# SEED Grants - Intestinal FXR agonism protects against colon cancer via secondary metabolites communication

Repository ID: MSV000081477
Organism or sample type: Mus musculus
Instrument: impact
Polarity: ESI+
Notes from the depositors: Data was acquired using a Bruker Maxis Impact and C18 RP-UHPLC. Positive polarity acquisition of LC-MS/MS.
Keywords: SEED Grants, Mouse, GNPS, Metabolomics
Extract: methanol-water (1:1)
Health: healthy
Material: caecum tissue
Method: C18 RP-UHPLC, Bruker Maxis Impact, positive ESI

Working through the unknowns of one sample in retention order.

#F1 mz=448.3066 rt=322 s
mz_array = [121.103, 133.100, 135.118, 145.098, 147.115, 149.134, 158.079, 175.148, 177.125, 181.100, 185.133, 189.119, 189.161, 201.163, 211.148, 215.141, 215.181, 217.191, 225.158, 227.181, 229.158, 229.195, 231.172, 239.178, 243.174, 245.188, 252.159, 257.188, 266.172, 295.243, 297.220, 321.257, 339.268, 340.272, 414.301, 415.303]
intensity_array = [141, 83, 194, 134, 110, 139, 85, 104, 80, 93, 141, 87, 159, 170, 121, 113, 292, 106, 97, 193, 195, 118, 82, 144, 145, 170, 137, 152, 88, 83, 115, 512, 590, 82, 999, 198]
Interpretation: Tentative composition C26H42NO5+. This scan alone may not settle the call.

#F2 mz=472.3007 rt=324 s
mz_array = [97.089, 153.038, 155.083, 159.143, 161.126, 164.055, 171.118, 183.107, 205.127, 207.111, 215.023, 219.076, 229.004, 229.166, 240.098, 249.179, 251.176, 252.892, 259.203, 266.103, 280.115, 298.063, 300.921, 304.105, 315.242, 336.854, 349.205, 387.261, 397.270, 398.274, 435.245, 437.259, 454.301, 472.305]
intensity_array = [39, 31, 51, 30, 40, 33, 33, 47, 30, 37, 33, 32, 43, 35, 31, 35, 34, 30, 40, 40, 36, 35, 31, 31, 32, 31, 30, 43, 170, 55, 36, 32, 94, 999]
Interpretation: Tentative composition C26H43NNaO5+. This scan alone may not settle the call.

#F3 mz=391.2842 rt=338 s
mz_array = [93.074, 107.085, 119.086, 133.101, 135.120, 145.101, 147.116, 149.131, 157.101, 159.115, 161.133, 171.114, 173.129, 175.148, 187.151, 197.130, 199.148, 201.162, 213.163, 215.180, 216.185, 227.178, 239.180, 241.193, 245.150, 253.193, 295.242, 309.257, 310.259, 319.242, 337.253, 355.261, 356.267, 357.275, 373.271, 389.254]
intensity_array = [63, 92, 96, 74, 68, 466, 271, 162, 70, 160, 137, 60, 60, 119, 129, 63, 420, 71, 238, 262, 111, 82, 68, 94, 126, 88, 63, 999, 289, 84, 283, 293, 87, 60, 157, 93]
assignment = ["", "C8H11+", "C9H11+", "C10H13+", "", "C11H13+", "C11H15+", "", "C12H13+", "", "C12H17+", "", "", "C13H19+", "", "", "C15H19+ loss of C9H20O4", "", "C16H21+ loss of C8H18O4", "C16H23+ loss of C8H16O4", "", "", "", "", "", "", "C22H31+ loss of C2H8O4", "C23H33+ loss of CH6O4", "", "C24H31+ loss of H8O4", "C24H33O+ loss of 3 H2O", "", "", "", "", ""]
Interpretation: Tentatively 12-Ketolithocholic acid, CC(CCC(=O)O)C1CCC2C3CCC4CC(O)CCC4(C)C3CC(=O)C12C (C24H38O4, [M+H]+). Likely class: Steroids and steroid derivatives.
Structure candidates for C24H38O4 [M+H]+, most likely first: 12-Ketolithocholic acid, CC(CCC(=O)O)C1CCC2C3CCC4CC(O)CCC4(C)C3CC(=O)C12C: 0.54; CC(CC(O)C(=O)O)C1CCC2C3CCC4CCCCC4(C)C3CC(=O)C12C: 0.05; 7beta-Hydroxy-12-oxo-5beta-cholan-24-oic Acid, CC(CCC(=O)O)C1CCC2C3C(O)CC4CCCCC4(C)C3CC(=O)C12C: 0.04; something else: 0.37

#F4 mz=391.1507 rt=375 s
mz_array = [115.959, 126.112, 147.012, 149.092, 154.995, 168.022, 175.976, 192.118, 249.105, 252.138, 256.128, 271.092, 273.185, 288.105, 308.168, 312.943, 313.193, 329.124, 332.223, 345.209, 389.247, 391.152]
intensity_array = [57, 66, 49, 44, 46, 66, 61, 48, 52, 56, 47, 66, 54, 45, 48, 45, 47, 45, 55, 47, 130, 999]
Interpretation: Tentative composition C22H24NaO5+. Another ion of the same compound would help confirm this.

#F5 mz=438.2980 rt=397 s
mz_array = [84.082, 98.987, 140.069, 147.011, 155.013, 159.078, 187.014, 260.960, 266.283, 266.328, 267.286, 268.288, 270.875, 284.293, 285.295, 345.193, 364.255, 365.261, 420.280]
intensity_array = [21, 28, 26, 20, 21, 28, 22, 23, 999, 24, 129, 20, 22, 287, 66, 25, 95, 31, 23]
assignment = ["", "", "", "", "", "", "", "", "C18H36N+ loss of C3H9O6P", "", "", "", "", "", "", "", "", "", ""]
Interpretation: Likely the lipid LPE O-16:1 (C21H44NO6P, [M+H]+). This scan alone may not settle the call.

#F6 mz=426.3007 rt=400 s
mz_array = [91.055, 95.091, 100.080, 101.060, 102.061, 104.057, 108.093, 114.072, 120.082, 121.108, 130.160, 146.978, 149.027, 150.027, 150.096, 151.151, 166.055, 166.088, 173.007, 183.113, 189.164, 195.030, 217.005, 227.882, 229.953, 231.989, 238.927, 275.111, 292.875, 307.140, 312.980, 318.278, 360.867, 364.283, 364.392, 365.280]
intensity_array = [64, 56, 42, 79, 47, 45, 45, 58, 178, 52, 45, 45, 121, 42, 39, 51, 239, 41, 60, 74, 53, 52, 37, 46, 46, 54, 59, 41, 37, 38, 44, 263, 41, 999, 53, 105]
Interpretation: Composition C27H40NO3+; not identified further. This scan alone may not settle the call.

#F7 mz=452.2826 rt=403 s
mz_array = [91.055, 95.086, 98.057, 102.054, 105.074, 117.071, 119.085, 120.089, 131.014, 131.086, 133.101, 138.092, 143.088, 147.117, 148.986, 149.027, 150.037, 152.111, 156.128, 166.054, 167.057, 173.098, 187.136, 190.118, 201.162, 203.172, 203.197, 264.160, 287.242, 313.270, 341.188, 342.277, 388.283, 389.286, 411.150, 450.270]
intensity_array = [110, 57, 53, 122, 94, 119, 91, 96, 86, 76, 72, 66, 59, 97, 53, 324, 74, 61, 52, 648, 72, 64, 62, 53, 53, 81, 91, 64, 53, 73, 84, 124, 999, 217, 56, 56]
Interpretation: Tentative composition C25H42NO4S+.

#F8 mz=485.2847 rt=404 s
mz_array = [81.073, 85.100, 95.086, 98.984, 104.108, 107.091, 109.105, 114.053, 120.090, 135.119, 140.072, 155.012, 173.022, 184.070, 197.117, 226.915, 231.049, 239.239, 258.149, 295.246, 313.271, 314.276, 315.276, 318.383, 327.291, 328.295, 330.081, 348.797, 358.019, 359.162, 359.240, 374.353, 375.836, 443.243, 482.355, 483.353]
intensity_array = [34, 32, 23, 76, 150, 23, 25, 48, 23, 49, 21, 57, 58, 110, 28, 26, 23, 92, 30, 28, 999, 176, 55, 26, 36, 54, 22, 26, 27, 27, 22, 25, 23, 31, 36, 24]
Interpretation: Composition C22H46O9P+; not identified further. This scan alone may not settle the call.

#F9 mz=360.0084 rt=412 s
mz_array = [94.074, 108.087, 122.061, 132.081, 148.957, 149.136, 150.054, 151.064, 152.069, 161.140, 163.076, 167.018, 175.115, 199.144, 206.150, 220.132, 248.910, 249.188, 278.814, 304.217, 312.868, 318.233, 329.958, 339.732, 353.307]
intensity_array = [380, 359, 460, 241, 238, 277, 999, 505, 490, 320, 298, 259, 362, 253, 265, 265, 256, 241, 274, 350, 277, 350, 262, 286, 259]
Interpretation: Low-mass fragments fit 132.081 C9H10N+.

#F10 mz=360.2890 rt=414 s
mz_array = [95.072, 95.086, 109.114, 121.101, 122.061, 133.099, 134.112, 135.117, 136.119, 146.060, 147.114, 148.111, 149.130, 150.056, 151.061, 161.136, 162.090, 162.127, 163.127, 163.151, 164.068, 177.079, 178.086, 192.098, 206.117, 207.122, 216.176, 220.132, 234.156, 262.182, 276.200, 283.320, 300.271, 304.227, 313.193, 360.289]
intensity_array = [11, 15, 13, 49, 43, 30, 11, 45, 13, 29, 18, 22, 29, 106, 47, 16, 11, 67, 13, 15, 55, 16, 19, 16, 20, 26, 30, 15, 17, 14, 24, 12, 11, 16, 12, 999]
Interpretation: Tentative composition C23H38NO2+.

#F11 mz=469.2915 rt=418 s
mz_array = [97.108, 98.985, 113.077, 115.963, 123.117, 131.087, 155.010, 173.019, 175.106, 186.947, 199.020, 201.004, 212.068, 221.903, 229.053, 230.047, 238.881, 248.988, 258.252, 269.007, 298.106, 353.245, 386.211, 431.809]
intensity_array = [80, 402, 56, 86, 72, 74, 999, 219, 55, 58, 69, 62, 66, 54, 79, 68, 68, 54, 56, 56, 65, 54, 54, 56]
assignment = ["", "H4O4P+", "", "", "C9H15+", "", "C3H8O5P+", "", "", "", "", "", "", "", "", "", "", "", "", "", "", "C17H38O5P+ loss of C5H8O3", "", ""]
Interpretation: A weak lead: LPG O-16:1, C22H45O8P, [M+H]+. This scan alone may not settle the call.

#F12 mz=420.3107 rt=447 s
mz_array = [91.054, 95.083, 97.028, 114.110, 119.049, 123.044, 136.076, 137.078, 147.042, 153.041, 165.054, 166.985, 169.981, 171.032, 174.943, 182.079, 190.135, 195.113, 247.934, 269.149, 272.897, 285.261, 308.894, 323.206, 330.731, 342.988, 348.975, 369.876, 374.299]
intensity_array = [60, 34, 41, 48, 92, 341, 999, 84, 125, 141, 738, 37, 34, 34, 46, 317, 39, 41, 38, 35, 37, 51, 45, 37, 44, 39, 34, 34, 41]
assignment = ["C7H7+", "", "C5H5O2+", "", "C8H7O+", "C7H7O2+", "C8H10NO+", "", "", "", "C9H9O3+", "", "", "", "", "", "", "", "", "", "", "", "", "", "", "", "", "", ""]
Interpretation: [M+H]+ of C25H41NO4; probably Tyr-C16:0, CCCCCCCCCCCCCCCC(=O)NC(Cc1ccc(O)cc1)C(=O)O or a near isomer. Likely class: Carboxylic acids and derivatives. This scan alone may not settle the call.
Structure candidates for C25H41NO4 [M+H]+, most likely first: Tyr-C16:0, CCCCCCCCCCCCCCCC(=O)NC(Cc1ccc(O)cc1)C(=O)O: 0.36; ethyl 3-(4-hydroxyphenyl)-2-(tetradecanoylamino)propanoate, CCCCCCCCCCCCCC(=O)NC(Cc1ccc(O)cc1)C(=O)OCC: 0.03; something else: 0.61

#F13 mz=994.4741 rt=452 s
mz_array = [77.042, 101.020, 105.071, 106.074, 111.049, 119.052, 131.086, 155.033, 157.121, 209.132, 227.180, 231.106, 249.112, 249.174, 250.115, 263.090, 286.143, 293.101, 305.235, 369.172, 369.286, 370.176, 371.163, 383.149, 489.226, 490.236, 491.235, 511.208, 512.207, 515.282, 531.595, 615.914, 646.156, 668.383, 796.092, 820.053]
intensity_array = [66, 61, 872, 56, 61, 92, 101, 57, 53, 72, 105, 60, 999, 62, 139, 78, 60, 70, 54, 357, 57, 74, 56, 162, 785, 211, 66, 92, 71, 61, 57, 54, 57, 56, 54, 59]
assignment = ["", "", "C8H9+", "", "", "", "C10H11+", "C7H7O4+", "", "C16H17+", "C17H23+", "", "C14H17O4+", "", "", "", "C17H20NO3+", "", "", "C25H23NO2+•", "", "", "C25H23O3+", "C22H23O6+", "C30H33O6+", "", "C37H31O+", "C39H27O+", "C31H30NO6+", "", "", "", "", "", "", ""]
Interpretation: Tentative composition C60H68NO12+. Another ion of the same compound would help confirm this.

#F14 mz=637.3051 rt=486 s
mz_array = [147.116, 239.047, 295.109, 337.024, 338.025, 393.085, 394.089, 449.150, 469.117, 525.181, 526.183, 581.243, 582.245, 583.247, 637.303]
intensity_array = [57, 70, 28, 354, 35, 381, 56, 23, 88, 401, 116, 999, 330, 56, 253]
assignment = ["", "C11H12O4P+", "", "C11H15O8P2+", "", "C15H23O8P2+", "", "", "C21H27O8P2+ loss of C12H24", "C25H35O8P2+ loss of C8H16", "", "C29H43O8P2+ loss of C4H8", "", "", "precursor"]
Interpretation: Tentative composition C33H51O8P2+.
Structure candidates for C33H50O8P2 [M+H]+, most likely first: CC(C)(C)c1ccc(OP2(=O)OCC3(CO2)COP(=O)(Oc2ccc(C(C)(C)C)cc2C(C)(C)C)OC3)c(C(C)(C)C)c1: 0.47; something else: 0.53

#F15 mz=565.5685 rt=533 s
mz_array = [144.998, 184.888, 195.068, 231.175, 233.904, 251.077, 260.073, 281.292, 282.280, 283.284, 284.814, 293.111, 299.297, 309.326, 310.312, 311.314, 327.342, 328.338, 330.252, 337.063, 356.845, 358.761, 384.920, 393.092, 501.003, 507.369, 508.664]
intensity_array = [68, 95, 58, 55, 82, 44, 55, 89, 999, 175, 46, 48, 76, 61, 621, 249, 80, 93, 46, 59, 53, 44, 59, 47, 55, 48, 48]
assignment = ["", "", "", "C16H23O+", "", "", "", "", "C18H36NO+", "", "", "", "", "C20H41N2+", "C20H40NO+", "", "", "", "", "", "", "", "", "", "", "", ""]
Interpretation: [M+H]+ of C36H72N2O2; a weak lead is N-[2-(hexadecanoylamino)ethyl]octadecanamide, CCCCCCCCCCCCCCCCCC(=O)NCCNC(=O)CCCCCCCCCCCCCCC or something close to it. This scan alone may not settle the call.
Structure candidates for C36H72N2O2 [M+H]+, most likely first: N-[2-(hexadecanoylamino)ethyl]octadecanamide, CCCCCCCCCCCCCCCCCC(=O)NCCNC(=O)CCCCCCCCCCCCCCC: 0.62; something else: 0.38
